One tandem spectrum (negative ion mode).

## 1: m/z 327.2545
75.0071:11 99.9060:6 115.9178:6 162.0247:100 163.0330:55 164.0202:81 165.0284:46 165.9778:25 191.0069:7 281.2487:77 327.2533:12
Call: Tentative composition C19H35O4-. The spectrum may be mixed. Eluted at 416 s. CE 21.5.

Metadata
Organism: Solanum lycopersicum
Mass spectrometer: Thermo Q Exactive Plus Orbitrap
Study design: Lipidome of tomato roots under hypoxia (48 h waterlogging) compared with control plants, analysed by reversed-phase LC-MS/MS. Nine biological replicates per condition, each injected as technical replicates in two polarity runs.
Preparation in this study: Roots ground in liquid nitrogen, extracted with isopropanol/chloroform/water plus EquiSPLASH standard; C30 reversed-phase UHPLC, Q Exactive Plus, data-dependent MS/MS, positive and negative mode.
This injection: method: C30 reversed phase, negative mode; extract: isopropanol/chloroform/methanol lipid extraction; strain: Moneymaker; material: roots; treatment: control (no waterlogging)
Dataset: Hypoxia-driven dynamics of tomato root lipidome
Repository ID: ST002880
